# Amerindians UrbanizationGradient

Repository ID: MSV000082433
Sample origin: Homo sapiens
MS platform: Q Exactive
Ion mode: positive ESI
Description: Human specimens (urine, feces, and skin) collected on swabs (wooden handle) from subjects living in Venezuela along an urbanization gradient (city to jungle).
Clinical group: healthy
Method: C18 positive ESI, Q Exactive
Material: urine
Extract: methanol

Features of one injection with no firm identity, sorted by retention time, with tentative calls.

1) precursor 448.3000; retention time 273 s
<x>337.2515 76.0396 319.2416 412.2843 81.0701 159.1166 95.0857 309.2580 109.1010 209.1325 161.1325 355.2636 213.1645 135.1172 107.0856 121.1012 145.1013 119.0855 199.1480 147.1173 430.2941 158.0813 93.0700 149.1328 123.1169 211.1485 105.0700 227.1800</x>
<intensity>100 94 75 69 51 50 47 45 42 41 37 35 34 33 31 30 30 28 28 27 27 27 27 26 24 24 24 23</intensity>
By mass alone: 159.1166 C12H15+, 109.1010 C8H13+, 95.0857 C7H11+, 81.0701 C6H9+, 76.0396 C2H6NO2+.

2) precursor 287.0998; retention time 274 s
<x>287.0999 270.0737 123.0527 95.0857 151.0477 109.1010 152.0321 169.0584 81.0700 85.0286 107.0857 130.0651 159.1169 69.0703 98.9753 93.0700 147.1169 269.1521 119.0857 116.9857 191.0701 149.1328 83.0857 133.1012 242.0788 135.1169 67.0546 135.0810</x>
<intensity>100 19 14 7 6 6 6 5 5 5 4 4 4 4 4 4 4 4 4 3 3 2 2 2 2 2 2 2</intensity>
Mass differences fit NH3 to 270.0737, CH3NO to 242.0788. [M+Na]+ of C13H16N2O4, probably Phenylacetylglutamine, NC(=O)CCC(NC(=O)Cc1ccccc1)C(=O)O. Likely class: Carboxylic acids and derivatives.
Candidates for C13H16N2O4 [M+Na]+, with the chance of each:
  Phenylacetylglutamine, NC(=O)CCC(NC(=O)Cc1ccccc1)C(=O)O 80%
  not listed 20%

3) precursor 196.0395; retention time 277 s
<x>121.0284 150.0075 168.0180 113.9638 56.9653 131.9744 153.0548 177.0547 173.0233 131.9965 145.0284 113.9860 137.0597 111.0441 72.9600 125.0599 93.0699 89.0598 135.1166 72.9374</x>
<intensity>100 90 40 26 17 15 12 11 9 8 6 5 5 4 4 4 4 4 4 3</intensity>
Probably not a sample metabolite as such: calcium adduct ion, CaC6H10N3O2+.

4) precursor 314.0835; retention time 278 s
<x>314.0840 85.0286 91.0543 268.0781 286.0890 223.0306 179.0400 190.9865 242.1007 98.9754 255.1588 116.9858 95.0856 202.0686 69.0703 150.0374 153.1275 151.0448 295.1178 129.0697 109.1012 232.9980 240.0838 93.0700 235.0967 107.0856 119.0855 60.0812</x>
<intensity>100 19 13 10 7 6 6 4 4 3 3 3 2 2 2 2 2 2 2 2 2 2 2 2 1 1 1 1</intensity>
Mass differences fit CO to 286.0890, CH2O2 to 268.0781. By mass alone: 129.0697 C10H9+, 95.0856 C7H11+, 91.0543 C7H7+, 85.0286 C4H5O2+, 69.0703 C5H9+. Possible markers: 91.0543 (benzyl or tropylium), 85.0286 (the acylcarnitine marker). Candidate ion formulas, none certain: C17H16NO3S+ (score 0.31, explains 75%); C11H17NNaO8+ (score 0.09, explains 66%).

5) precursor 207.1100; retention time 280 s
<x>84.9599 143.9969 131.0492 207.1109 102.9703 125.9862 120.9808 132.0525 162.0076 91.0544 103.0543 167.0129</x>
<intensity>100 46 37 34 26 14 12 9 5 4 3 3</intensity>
Tentative composition C9H16N2NaO2+. Another ion of the same compound would help confirm this. Much of the strong signal is not assigned to this ion.

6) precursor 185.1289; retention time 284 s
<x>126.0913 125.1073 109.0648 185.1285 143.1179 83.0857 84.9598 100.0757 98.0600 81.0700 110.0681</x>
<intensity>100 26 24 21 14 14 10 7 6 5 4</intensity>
Mass differences fit C2H2O to 143.1179, C2H4O2 to 125.1073. Likely formula C9H16N2O2 ([M+H]+, ion C9H17N2O2+).
Candidates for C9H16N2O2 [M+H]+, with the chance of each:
  N-[3-(2-oxopyrrolidin-1-yl)propyl]acetamide, CC(=O)NCCCN1CCCC1=O 34%
  not listed 66%

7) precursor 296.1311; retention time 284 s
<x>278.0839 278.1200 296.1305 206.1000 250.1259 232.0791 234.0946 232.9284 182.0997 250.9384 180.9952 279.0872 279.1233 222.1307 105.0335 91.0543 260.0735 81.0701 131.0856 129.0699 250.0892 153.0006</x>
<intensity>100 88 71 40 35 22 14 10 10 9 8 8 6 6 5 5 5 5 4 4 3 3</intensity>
Mass differences fit H2O to 278.1200, CH2O2 to 250.1259. Tentative composition C15H22NO3S+.

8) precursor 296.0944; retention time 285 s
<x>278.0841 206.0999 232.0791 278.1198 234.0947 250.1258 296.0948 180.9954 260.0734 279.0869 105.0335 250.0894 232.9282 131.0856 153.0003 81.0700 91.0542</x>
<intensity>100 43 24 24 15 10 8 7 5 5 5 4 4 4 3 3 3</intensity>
Mass differences fit H2O to 278.0841, CH2O2 + H2O to 232.0791. Candidate ion formulas, none certain: C14H18NO4S+ (score 0.82, explains 77%). If right, neutral C14H17NO4S, [M+H]+.

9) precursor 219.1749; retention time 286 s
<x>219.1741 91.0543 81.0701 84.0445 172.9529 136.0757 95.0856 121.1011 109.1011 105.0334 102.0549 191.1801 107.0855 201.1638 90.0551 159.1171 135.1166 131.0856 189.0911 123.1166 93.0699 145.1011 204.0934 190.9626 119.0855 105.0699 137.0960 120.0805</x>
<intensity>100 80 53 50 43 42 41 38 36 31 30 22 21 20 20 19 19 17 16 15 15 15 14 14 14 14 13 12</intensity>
Mass differences fit H2O to 201.1638, CO to 191.1801. By mass alone: 121.1011 C9H13+, 109.1011 C8H13+, 95.0856 C7H11+, 91.0543 C7H7+, 81.0701 C6H9+. Possible markers: 91.0543 (benzyl or tropylium).

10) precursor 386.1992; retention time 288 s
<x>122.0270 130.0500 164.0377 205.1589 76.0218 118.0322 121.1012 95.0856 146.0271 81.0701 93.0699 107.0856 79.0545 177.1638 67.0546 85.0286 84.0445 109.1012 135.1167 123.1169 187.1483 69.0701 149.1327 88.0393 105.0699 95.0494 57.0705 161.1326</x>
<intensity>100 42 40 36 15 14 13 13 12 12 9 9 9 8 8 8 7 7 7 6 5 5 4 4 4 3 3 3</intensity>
Likely formula C19H31NO5S ([M+H]+, ion C19H32NO5S+). Likely class: Carboxylic acids and derivatives.

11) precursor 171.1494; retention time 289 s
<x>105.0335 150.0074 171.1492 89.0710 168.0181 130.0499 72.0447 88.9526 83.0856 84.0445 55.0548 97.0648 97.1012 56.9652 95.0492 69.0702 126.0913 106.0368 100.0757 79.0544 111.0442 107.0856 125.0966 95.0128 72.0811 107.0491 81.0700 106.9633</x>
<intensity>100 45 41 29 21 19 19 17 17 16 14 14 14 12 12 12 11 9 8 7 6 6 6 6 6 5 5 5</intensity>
Mass differences fit C2H7N to 126.0913. Ion formula C9H19N2O+; adduct and structure open. A better scan would help confirm this. Much of the strong signal is not assigned to this ion.

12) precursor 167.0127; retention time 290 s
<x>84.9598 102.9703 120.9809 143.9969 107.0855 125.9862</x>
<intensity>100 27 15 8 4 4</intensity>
Reads as inorganic or metal-containing ion.

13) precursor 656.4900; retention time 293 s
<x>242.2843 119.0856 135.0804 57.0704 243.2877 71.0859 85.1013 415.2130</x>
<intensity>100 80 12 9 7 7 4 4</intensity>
By mass alone: 119.0856 C9H11+, 71.0859 C5H11+, 57.0704 C4H9+. Candidate ion formulas, none certain: C40H66NO6+ (score 0.37, explains 90%); C37H70NO6S+ (score 0.12, explains 90%).

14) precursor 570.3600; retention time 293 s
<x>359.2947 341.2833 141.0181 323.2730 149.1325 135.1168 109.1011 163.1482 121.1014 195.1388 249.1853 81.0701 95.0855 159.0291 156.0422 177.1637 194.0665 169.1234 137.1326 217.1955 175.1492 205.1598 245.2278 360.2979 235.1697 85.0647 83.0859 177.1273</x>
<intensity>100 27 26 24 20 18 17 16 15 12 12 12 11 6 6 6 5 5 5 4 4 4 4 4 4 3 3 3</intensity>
By mass alone: 163.1482 C12H19+, 149.1325 C11H17+, 135.1168 C10H15+, 121.1014 C9H13+, 109.1011 C8H13+.

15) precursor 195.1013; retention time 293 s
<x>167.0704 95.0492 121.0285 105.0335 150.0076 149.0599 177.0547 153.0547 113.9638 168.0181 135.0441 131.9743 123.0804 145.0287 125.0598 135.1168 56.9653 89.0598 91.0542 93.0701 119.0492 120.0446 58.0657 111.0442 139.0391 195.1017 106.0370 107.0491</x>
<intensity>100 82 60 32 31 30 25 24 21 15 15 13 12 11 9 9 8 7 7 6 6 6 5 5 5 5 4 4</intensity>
Mass differences fit C2H4 to 167.0704, C3H6 to 153.0547, C2H6O to 149.0599. Likely formula C11H14O3 ([M+H]+, ion C11H15O3+).
Candidates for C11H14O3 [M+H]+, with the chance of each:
  Butyl paraben, CCCCOC(=O)c1ccc(O)cc1 7%
  Ethyl 4-ethoxybenzoate, CCOC(=O)c1ccc(OCC)cc1 6%
  ethyl 3-ethoxybenzoate, CCOC(=O)c1cccc(OCC)c1 3%
  not listed 84%
